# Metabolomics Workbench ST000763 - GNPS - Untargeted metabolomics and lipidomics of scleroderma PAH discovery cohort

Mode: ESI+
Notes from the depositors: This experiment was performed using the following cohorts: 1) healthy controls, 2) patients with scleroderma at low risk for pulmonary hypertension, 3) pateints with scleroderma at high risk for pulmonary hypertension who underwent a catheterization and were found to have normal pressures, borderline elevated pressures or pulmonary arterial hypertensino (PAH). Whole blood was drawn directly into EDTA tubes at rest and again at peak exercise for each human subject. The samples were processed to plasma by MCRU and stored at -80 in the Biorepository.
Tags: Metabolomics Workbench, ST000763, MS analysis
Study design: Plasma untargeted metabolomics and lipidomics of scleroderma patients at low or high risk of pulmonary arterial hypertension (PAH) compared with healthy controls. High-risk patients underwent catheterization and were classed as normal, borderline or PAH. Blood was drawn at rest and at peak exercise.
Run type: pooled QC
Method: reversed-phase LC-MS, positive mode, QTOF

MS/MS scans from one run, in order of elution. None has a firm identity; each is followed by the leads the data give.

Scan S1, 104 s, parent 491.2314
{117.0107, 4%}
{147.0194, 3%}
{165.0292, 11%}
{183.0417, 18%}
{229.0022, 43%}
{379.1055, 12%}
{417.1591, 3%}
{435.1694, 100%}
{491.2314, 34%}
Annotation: Tentative composition C23H41O7P2+. Likely class: Benzene and substituted derivatives. (p = 0.59).
Annotated peaks: 491.2314 C23H41O7P2+ (precursor); 435.1694 C19H33O7P2+ loss of C4H8; 379.1055 C15H25O7P2+; 229.0022 C5H11O6P2+

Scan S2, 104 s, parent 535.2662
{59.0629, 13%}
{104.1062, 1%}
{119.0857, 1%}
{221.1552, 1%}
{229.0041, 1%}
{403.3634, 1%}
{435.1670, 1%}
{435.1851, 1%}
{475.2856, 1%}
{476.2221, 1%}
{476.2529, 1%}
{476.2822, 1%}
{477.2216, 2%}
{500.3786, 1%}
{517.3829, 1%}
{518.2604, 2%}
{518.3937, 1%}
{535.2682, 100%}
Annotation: Tentative composition C30H40NaO7+. This scan alone may not settle the call.

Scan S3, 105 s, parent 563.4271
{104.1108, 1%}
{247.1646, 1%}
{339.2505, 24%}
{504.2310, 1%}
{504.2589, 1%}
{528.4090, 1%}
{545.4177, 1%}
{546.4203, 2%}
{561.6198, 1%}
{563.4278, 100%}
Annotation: Tentative composition C32H60NaO6+. This ion alone may not settle the call. (p = 0.81).
Annotated peaks: 563.4278 C32H60NaO6+ (precursor); 339.2505 C18H36NaO4+

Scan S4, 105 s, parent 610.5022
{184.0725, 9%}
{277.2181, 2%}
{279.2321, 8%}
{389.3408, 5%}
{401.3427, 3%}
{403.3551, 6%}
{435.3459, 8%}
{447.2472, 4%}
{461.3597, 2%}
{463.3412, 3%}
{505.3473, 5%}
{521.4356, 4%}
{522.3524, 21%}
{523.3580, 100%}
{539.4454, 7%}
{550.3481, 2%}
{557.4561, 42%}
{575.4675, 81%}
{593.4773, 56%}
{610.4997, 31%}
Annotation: C36H68NO6+; most likely C36H64O6 as [M+NH4]+. No structure assigned. (p = 0.92).
Annotated peaks: 610.4997 C36H68NO6+ (precursor); 593.4773 C36H65O6+ loss of NH3; 575.4675 C36H63O5+ loss of H2O + NH3; 557.4561 C36H61O4+ loss of 2 H2O + NH3; 539.4454 C36H59O3+ loss of H9NO3; 435.3459 C27H47O4+; 389.3408 C26H45O2+; 279.2321 C18H31O2+

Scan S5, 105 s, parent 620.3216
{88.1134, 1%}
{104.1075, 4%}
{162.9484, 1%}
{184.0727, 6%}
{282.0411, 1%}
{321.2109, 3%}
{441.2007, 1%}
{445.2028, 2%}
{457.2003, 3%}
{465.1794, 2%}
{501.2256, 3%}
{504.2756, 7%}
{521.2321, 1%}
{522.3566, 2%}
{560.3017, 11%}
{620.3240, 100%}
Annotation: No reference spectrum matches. Candidate ion formulas, none certain: C36H46NO8+ (83% of fragment height). Losses from the precursor: C2H4O2 to 560.3017. Low-mass fragments fit 104.1075 C5H14NO+.

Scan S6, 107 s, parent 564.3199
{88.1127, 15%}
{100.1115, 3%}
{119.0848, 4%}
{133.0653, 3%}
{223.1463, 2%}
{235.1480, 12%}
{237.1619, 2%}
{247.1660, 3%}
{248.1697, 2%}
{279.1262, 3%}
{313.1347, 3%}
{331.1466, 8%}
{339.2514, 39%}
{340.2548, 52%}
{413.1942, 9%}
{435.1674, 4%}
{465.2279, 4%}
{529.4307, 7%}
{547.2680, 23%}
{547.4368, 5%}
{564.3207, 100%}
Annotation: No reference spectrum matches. No formula scored well. Low-mass fragments fit 100.1115 C6H14N+, 88.1127 C5H14N+.

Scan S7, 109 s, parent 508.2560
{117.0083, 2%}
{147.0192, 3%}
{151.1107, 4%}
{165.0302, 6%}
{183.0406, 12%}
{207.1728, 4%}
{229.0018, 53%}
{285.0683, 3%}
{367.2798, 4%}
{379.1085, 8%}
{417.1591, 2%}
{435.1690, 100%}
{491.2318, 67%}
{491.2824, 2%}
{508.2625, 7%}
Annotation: Tentative composition C23H44NO7P2+. (p = 0.57).
Annotated peaks: 508.2625 C23H44NO7P2+ (precursor); 491.2318 C23H41O7P2+ loss of NH3; 435.1690 C19H33O7P2+ loss of C4H11N; 379.1085 C15H25O7P2+; 229.0018 C5H11O6P2+

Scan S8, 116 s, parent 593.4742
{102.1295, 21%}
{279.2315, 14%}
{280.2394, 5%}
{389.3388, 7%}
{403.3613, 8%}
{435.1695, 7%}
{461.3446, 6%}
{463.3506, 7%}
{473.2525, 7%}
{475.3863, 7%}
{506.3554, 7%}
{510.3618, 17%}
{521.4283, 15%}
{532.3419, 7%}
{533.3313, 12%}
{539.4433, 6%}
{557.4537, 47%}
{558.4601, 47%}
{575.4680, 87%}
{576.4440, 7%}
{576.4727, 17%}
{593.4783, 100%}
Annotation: Ion formula C36H65O6+; adduct and structure open. This scan alone may not settle the call.
